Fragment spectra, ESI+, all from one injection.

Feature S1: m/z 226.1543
41.0396 : 25
45.9215 : 48
56.0498 : 47 (C3H6N+ loss of C8H14N2O2)
67.0540 : 241 (C5H7+ loss of C6H13N3O2)
69.0562 : 40
69.0690 : 28
70.0643 : 1000 (C4H8N+ loss of C7H12N2O2)
72.0797 : 50
78.0339 : 34
79.0541 : 22
84.0797 : 265 (C5H10N+ loss of C6H10N2O2)
93.0700 : 28
98.0596 : 46 (C5H8NO+ loss of C6H12N2O)
125.0705 : 240 (C6H9N2O+ loss of C5H11NO)
126.0772 : 27
153.1385 : 42 (C9H17N2+ loss of C2H3NO2)
154.0721 : 144
Assignment: Likely formula C11H19N3O2 ([M+H]+, ion C11H20N3O2+). Likely class: Carboxylic acids and derivatives. Eluted at 73 s.

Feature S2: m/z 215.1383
70.0645 : 219 (C4H8N+ loss of C6H11NO3)
72.0803 : 441 (C4H10N+ loss of C6H9NO3)
116.0709 : 1000 (C5H10NO2+ loss of C5H9NO)
215.1396 : 330 (C10H19N2O3+ precursor)
Assignment: Likely Valylproline, CC(C)C(N)C(=O)N1CCCC1C(=O)O or a close isomer (C10H18N2O3, [M+H]+). Likely class: Carboxylic acids and derivatives. Eluted at 86 s.
Chance of each structure for C10H18N2O3 [M+H]+: Valylproline, CC(C)C(N)C(=O)N1CCCC1C(=O)O (77%); none of these (23%)

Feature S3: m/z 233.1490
44.0490 : 32
56.0498 : 54 (C3H6N+ loss of C7H15NO4)
58.0647 : 45 (C3H8N+ loss of C7H13NO4)
69.0690 : 21
74.0595 : 1000 (C3H8NO+ loss of C7H13NO3)
86.0961 : 133 (C5H12N+ loss of C5H9NO4)
101.0705 : 25
132.1020 : 281 (C6H14NO2+ loss of C4H7NO2)
187.1437 : 254 (C9H19N2O2+ loss of CH2O2)
215.1385 : 133 (C10H19N2O3+ loss of H2O)
233.1494 : 522 (C10H21N2O4+ precursor)
Assignment: Likely formula C10H20N2O4 ([M+H]+, ion C10H21N2O4+). Likely class: Carboxylic acids and derivatives. Eluted at 89 s.
Chance of each structure for C10H20N2O4 [M+H]+: Threonylleucine, CC(C)CC(NC(=O)C(N)C(C)O)C(=O)O (30%); Thr-Ile, CCC(C)C(NC(=O)C(N)C(C)O)C(=O)O (10%); none of these (60%)

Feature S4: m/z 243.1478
41.0374 : 42
44.0487 : 22
77.0387 : 33
79.0539 : 41 (C6H7+ loss of C9H12N2O)
84.0440 : 42 (C4H6NO+ loss of C11H13N)
86.0969 : 106 (C5H12N+ loss of C10H7NO)
91.0530 : 43
93.0699 : 101 (C7H9+ loss of C8H10N2O)
121.0650 : 1000 (C8H9O+ loss of C7H10N2)
123.0915 : 101 (C7H11N2+ loss of C8H8O)
127.0860 : 24
Assignment: Likely formula C15H18N2O ([M+H]+, ion C15H19N2O+). Eluted at 128 s.

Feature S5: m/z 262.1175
84.0793 : 57
116.0709 : 230 (C5H10NO2+ loss of C8H6N2O)
120.0792 : 121
130.0645 : 271 (C9H8N+ loss of C4H8N2O3)
131.0678 : 54
132.0806 : 406 (C9H10N+ loss of C4H6N2O3)
145.0617 : 59
159.0891 : 90
171.0692 : 57
171.0876 : 71
187.0875 : 207
188.0703 : 1000 (C11H10NO2+ loss of C2H6N2O)
199.0900 : 57
205.0978 : 764 (C11H13N2O2+ loss of C2H3NO)
216.1129 : 980 (C12H14N3O+ loss of CH2O2)
244.0582 : 49
244.1073 : 345 (C13H14N3O2+ loss of H2O)
262.1183 : 852 (C13H16N3O3+ precursor)
Assignment: Tentatively Glycyl-tryptophan, NCC(=O)NC(Cc1c[nH]c2ccccc12)C(=O)O or a related isomer (C13H15N3O3, [M+H]+). Likely class: Carboxylic acids and derivatives. Eluted at 134 s.
Chance of each structure for C13H15N3O3 [M+H]+: Glycyl-tryptophan, NCC(=O)NC(Cc1c[nH]c2ccccc12)C(=O)O (65%); none of these (35%)

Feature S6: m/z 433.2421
70.0654 : 117 (C4H8N+)
229.1536 : 38
263.1388 : 1000 (C14H19N2O3+ loss of C8H14N2O2)
433.2435 : 103 (C22H33N4O5+ precursor)
Assignment: Ion formula probably C22H33N4O5+. Eluted at 193 s.
Chance of each structure for C22H32N4O5 [M+H]+: CC(N)C(=O)NC(C(=O)N1CCCC1C(=O)NC(Cc1ccccc1)C(=O)O)C(C)C (40%); none of these (60%)

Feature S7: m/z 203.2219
84.0806 : 135 (C5H10N+ loss of C5H17N3)
96.9611 : 42
112.1110 : 675
120.9551 : 33
129.0222 : 24
129.1394 : 1000 (C7H17N2+ loss of C3H10N2)
158.9756 : 27
185.0061 : 43
203.2225 : 482 (C10H27N4+ precursor)
Assignment: [M+H]+ of C10H26N4, probably Spermine, NCCCNCCCCNCCCN. This scan alone may not settle the call. Eluted at 760 s.
Chance of each structure for C10H26N4 [M+H]+: Spermine, NCCCNCCCCNCCCN (74%); none of these (26%)

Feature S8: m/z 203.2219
112.1109 : 667
129.1388 : 1000 (C7H17N2+ loss of C3H10N2)
203.2223 : 417 (C10H27N4+ precursor)
Assignment: [M+H]+ of C10H26N4; best candidate, uncertain: Spermine, NCCCNCCCCNCCCN. Likely class: Organonitrogen compounds. Eluted at 770 s.
Chance of each structure for C10H26N4 [M+H]+: Spermine, NCCCNCCCCNCCCN (60%); none of these (40%)

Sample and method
Source: Penicillium atrosanguineum
MS platform: 6545 Q-TOF LC/MS
Preparation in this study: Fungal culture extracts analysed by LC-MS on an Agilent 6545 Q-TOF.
Title: Phoenicin switch: Penicillium atrosanguineum on various growth media
